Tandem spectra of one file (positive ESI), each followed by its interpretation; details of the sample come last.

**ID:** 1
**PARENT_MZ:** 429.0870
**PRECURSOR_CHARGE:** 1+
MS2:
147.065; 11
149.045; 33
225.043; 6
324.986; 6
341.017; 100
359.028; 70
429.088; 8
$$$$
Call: Likely siloxane background ion. Eluted at 15.1 min.

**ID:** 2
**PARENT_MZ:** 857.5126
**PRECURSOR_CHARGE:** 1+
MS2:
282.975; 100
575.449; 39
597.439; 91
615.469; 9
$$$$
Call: Composition C43H79NaO13P+; not identified further. Class: Glycerophospholipids. A better scan would help confirm this. Eluted at 15.1 min.
Peak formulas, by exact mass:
- 597.439 = C36H63NaO3P+
- 575.449 = C32H63O8+

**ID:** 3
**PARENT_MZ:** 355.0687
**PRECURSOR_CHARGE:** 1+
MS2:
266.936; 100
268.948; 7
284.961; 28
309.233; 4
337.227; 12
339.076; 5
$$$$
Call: Likely inorganic or metal-containing ion. Eluted at 15.1 min.

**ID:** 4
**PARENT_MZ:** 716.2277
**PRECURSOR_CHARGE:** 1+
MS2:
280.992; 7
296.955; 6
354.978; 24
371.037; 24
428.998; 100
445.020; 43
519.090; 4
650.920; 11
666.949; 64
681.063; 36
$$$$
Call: Likely siloxane background ion. A better scan would help confirm this. Eluted at 15.2 min.

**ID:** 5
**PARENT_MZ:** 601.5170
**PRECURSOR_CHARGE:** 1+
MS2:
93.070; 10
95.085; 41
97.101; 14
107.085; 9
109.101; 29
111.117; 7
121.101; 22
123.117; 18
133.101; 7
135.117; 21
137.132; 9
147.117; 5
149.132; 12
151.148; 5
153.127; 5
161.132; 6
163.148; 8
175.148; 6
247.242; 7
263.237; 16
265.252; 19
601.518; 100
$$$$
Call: C39H69O4+; most likely C39H70O5 as [M+H-H2O]+. No structure assigned. Eluted at 15.3 min.
Peak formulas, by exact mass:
- 601.518 = C39H69O4+ precursor
- 265.252 = C18H33O+
- 263.237 = C18H31O+
- 247.242 = C18H31+
- 175.148 = C13H19+
- 163.148 = C12H19+
- 161.132 = C12H17+
- 153.127 = C10H17O+
- 151.148 = C11H19+
- 149.132 = C11H17+
- 147.117 = C11H15+
- 137.132 = C10H17+
- 135.117 = C10H15+
- 133.101 = C10H13+
- 123.117 = C9H15+
- 121.101 = C9H13+
- 111.117 = C8H15+
- 109.101 = C8H13+
- 107.085 = C8H11+
- 97.101 = C7H13+
- 95.085 = C7H11+
- 93.070 = C7H9+

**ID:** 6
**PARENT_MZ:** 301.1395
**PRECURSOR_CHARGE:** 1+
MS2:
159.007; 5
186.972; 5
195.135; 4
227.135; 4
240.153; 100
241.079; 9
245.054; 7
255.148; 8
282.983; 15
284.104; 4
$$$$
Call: Composition C16H22NaO4+; not identified further. This ion alone may not settle the call. Eluted at 15.3 min.

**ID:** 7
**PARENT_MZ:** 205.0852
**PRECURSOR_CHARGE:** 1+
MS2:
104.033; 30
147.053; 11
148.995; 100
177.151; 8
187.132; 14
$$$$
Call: Tentative composition C12H13O3+. A better scan would help confirm this. Much of the strong signal is not assigned to this ion. Eluted at 15.3 min.

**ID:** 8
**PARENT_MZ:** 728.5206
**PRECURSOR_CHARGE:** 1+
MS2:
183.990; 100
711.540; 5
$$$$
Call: Tentative composition C40H75NO8P+. A better scan would help confirm this. Much of the strong signal is not assigned to this ion. Eluted at 15.3 min.

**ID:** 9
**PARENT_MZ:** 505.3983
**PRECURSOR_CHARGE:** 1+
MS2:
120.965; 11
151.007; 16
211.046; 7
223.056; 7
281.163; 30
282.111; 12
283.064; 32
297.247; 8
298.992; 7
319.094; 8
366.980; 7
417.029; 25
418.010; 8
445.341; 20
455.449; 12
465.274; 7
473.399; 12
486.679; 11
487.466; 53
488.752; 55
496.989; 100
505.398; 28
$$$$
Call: Tentative composition C30H53N2O4+. A better scan would help confirm this. Much of the strong signal is not assigned to this ion. Eluted at 15.4 min.

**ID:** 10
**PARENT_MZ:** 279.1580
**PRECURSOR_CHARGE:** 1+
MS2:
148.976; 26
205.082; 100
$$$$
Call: Tentative composition C16H23O4+. Much of the strong signal is not assigned to this ion. Eluted at 15.4 min.

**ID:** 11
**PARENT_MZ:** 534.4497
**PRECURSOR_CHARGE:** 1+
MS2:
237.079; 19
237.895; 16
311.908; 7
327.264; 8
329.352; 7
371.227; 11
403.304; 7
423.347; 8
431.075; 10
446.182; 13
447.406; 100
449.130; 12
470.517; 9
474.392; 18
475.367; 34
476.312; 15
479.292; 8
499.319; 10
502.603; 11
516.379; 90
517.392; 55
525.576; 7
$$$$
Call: Tentative composition C33H60NO4+. A better scan would help confirm this. Much of the strong signal is not assigned to this ion. Eluted at 15.4 min.

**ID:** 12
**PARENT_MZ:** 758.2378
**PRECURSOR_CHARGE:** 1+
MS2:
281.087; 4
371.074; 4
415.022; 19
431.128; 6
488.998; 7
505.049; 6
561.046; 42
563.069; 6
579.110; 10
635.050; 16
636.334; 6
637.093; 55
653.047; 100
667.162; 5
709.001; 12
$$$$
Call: Likely siloxane background ion. A better scan would help confirm this. Eluted at 15.4 min.

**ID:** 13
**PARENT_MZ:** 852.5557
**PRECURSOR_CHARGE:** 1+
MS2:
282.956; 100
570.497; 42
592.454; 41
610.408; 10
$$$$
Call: Tentative composition C43H83NO13P+. This ion alone may not settle the call. Eluted at 15.6 min.

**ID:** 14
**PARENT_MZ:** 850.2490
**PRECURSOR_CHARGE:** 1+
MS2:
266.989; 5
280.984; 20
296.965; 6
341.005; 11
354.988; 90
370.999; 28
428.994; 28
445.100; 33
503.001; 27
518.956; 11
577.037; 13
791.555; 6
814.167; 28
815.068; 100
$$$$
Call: Likely siloxane background ion. A better scan would help confirm this. Eluted at 15.7 min.

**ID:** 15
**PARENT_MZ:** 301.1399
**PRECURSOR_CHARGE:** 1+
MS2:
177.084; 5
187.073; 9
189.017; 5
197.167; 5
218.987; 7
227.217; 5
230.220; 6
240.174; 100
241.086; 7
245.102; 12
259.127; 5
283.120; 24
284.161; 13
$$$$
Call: Tentative composition C16H22NaO4+. A better scan would help confirm this. Eluted at 15.7 min.

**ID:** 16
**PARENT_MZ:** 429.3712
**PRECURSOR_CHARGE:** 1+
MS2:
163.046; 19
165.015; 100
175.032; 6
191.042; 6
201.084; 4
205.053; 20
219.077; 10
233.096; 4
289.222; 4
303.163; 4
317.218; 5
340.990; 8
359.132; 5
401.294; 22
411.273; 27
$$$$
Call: Composition C29H49O2+; not identified further. A better scan would help confirm this. Much of the strong signal is not assigned to this ion. Eluted at 15.8 min.

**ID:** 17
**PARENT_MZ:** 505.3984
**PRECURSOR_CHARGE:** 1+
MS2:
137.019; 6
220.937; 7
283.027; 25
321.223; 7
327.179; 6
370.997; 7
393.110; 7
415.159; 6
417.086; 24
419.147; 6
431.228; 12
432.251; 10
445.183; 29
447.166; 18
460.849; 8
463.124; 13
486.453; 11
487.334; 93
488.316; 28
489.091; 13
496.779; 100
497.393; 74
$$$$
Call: Tentative composition C30H53N2O4+. A better scan would help confirm this. Much of the strong signal is not assigned to this ion. Eluted at 15.9 min.

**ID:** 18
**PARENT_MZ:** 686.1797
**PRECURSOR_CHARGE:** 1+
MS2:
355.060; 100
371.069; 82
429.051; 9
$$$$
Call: Likely siloxane background ion. A better scan would help confirm this. Eluted at 15.9 min.

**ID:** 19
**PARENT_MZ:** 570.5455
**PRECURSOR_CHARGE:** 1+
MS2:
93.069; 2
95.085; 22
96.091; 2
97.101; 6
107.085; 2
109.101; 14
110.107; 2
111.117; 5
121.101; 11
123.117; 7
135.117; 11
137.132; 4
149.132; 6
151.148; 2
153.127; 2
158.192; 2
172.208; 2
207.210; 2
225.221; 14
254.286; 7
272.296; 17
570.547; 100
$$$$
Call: Small ions: 153.127 C10H17O+, 151.148 C11H19+, 149.132 C11H17+, 137.132 C10H17+, 135.117 C10H15+, 123.117 C9H15+, 121.101 C9H13+, 111.117 C8H15+, 109.101 C8H13+, 107.085 C8H11+, 97.101 C7H13+, 95.085 C7H11+, 93.069 C7H9+. No formula scored well. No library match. Eluted at 15.9 min.

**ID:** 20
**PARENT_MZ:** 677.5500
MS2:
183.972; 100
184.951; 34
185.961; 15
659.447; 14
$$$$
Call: Likely inorganic or metal-containing ion. Eluted at 16.0 min.

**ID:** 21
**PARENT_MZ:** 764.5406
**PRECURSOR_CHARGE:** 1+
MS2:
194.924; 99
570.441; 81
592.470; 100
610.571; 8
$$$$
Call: Tentative composition C40H79NO10P+. A better scan would help confirm this. Eluted at 16.0 min.
Peak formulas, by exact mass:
- 592.470 = C32H67NO6P+

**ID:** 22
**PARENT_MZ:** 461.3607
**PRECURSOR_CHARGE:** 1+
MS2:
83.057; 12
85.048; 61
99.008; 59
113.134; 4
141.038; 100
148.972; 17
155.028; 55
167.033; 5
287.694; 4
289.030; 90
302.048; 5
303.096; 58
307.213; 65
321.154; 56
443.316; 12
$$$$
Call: Tentative composition C29H49O4+. A better scan would help confirm this. Much of the strong signal is not assigned to this ion. Eluted at 16.0 min.

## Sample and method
Sample origin: Homo sapiens
Acquired on: LTQ Velos ETD
Clinical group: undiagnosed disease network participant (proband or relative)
Method: LC-MS/MS lipidomics, positive mode
Material: blood plasma
Title: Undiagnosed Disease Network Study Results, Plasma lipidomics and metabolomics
